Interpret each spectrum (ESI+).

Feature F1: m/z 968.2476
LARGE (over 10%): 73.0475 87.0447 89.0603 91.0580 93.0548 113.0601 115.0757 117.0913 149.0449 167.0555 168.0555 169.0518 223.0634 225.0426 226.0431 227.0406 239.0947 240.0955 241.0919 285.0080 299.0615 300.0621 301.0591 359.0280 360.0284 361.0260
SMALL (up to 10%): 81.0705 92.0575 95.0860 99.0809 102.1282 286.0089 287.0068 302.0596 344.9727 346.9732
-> Low-mass fragments fit 102.1282 C6H16N+, 93.0548 C3H9O3+, 89.0603 C4H9O2+, 87.0447 C4H7O2+, 81.0705 C6H9+. Possible markers: 89.0603 (polyethylene glycol unit). Elutes at 3809 s.

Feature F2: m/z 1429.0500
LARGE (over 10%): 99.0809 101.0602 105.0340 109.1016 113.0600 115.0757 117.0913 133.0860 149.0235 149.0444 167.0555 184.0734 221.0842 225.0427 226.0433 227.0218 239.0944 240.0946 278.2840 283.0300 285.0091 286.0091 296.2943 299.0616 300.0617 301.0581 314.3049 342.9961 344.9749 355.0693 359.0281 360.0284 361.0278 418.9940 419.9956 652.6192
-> Reads as siloxane background ion. Estimated probability 0.95. Elutes at 3801 s.

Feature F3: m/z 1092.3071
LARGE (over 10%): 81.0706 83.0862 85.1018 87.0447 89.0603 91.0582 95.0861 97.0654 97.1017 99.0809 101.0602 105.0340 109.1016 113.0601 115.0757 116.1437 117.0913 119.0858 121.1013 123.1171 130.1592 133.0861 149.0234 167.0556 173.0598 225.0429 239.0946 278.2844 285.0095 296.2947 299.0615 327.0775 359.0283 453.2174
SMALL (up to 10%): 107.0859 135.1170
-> Low-mass fragments fit 130.1592 C8H20N+, 116.1437 C7H18N+, 97.1017 C7H13+, 89.0603 C4H9O2+, 87.0447 C4H7O2+, 85.1018 C6H13+, 83.0862 C6H11+, 81.0706 C6H9+. Possible markers: 89.0603 (polyethylene glycol unit). Elutes at 3802 s.

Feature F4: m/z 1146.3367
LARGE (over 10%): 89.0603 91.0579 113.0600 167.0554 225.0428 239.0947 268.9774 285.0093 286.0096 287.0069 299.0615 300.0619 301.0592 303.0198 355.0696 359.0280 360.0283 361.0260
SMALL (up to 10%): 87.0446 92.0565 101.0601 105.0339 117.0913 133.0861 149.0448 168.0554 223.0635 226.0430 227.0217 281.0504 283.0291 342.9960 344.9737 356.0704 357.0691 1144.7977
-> Reads as siloxane background ion. Estimated probability 0.95. Elutes at 3803 s.

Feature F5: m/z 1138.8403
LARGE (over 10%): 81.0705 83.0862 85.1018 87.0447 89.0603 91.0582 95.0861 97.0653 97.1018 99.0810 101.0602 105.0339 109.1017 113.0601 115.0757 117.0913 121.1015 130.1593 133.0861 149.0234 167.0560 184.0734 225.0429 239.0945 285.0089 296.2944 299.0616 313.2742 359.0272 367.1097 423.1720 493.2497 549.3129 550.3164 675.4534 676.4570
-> Low-mass fragments fit 130.1593 C8H20N+, 97.1018 C7H13+, 89.0603 C4H9O2+, 87.0447 C4H7O2+, 85.1018 C6H13+, 83.0862 C6H11+, 81.0705 C6H9+. Possible markers: 89.0603 (polyethylene glycol unit). Elutes at 3799 s.

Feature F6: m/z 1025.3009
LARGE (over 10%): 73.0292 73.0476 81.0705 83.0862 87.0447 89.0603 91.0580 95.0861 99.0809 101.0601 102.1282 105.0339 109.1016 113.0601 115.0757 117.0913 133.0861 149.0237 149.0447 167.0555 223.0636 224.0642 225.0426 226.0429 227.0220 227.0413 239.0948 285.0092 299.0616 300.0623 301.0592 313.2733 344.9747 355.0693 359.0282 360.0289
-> Low-mass fragments fit 102.1282 C6H16N+, 89.0603 C4H9O2+, 87.0447 C4H7O2+, 83.0862 C6H11+, 81.0705 C6H9+, 73.0292 C3H5O2+. Possible markers: 89.0603 (polyethylene glycol unit). Elutes at 3809 s.

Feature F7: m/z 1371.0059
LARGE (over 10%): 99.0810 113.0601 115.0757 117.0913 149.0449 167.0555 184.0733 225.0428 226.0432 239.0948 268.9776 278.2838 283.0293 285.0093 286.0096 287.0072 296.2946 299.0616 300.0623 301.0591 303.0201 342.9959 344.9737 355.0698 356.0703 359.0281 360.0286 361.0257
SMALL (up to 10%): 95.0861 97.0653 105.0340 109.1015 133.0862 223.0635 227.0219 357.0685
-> Reads as siloxane background ion. Estimated probability 0.95. Elutes at 3798 s.

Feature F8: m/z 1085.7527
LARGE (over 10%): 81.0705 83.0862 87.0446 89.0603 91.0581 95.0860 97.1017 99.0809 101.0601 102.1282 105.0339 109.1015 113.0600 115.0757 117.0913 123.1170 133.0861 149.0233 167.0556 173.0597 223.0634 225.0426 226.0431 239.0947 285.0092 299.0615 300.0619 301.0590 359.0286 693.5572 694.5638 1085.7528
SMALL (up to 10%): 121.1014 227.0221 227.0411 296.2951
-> Low-mass fragments fit 102.1282 C6H16N+, 97.1017 C7H13+, 89.0603 C4H9O2+, 87.0446 C4H7O2+, 83.0862 C6H11+, 81.0705 C6H9+. Possible markers: 89.0603 (polyethylene glycol unit). Elutes at 3802 s.

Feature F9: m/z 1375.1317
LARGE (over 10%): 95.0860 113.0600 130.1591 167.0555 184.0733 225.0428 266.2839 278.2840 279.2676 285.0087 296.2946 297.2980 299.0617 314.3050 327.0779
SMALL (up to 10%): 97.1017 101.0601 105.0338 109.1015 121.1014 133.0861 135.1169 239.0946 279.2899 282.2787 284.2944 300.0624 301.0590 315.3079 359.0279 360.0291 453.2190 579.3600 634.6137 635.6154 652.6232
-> Low-mass fragments fit 130.1591 C8H20N+, 97.1017 C7H13+. Elutes at 3806 s.

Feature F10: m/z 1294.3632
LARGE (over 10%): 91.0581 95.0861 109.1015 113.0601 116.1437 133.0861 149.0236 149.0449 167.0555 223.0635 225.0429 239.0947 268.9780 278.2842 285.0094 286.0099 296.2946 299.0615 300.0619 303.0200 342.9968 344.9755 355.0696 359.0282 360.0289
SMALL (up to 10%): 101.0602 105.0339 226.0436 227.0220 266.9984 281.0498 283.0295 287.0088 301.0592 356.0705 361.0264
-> Reads as siloxane background ion. Estimated probability 0.95. Elutes at 3799 s.

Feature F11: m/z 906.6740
LARGE (over 10%): 69.0707 [C5H9+] 71.0863 [C5H11+] 73.0292 [C3H5O2+] 73.0476 81.0705 [C6H9+] 83.0862 [C6H11+] 87.0447 [C4H7O2+] 89.0603 [C4H9O2+] 91.0581 95.0861 [C7H11+] 97.0654 [C6H9O+] 97.1017 [C7H13+] 99.0810 [C6H11O+] 101.0602 [C5H9O2+] 101.0966 [C6H13O+] 105.0340 [C7H5O+] 109.1017 [C8H13+] 113.0601 [C6H9O2+] 115.0758 [C6H11O2+] 117.0914 [C6H13O2+] 133.0861 149.0235 167.0557 [C5H11O6+] 175.1332 [C9H19O3+] 184.0736 225.0429 239.0947 285.0095 [C7H9O12+] 299.0615 359.0283
SMALL (up to 10%): 67.0550 [C5H7+] 107.0859 [C8H11+] 121.1015 [C9H13+] 123.1170 [C9H15+] 157.1223 [C9H17O2+] 355.0703
-> Tentative composition C45H96NO16+. Estimated probability 0.59. Elutes at 3808 s.

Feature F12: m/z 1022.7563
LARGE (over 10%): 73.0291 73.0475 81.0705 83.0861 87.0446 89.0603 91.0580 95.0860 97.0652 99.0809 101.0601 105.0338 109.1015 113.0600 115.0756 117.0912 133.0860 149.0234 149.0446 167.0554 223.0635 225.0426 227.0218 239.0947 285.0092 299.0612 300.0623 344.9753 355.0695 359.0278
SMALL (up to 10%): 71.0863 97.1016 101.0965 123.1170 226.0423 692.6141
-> Reads as siloxane background ion. Estimated probability 0.95. Elutes at 3807 s.

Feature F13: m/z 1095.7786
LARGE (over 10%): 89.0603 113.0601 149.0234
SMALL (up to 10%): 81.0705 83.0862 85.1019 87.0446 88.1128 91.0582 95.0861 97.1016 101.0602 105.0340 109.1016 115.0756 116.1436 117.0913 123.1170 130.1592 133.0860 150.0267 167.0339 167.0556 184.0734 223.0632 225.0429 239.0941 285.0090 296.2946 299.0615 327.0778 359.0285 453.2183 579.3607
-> Low-mass fragments fit 130.1592 C8H20N+, 89.0603 C4H9O2+, 87.0446 C4H7O2+, 81.0705 C6H9+. Elutes at 3801 s.

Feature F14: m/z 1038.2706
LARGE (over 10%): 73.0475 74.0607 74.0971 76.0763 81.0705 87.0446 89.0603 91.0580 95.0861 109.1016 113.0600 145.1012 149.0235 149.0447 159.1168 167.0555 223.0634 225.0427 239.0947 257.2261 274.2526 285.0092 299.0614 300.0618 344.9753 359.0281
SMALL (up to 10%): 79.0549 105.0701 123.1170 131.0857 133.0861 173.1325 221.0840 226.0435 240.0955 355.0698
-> Reads as siloxane background ion. Estimated probability 0.95. Elutes at 3799 s.

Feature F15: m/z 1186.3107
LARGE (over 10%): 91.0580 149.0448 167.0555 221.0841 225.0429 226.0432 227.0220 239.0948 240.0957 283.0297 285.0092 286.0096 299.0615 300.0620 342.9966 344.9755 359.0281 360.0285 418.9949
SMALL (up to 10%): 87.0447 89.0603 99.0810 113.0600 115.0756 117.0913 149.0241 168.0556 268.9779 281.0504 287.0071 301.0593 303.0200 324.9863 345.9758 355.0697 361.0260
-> Reads as siloxane background ion. Estimated probability 0.95. Elutes at 3805 s.

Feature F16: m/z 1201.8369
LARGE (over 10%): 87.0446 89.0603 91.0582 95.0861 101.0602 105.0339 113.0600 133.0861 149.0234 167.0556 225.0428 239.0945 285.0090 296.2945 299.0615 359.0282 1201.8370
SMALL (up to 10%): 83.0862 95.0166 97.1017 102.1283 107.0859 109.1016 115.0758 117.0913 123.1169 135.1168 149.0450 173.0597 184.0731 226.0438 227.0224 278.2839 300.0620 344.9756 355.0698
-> Reads as siloxane background ion. Estimated probability 0.95. Elutes at 3801 s.

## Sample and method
Species: Theonella swinhoei
Instrument: Q Exactive
Run details: strain: yellow chemotype
Study: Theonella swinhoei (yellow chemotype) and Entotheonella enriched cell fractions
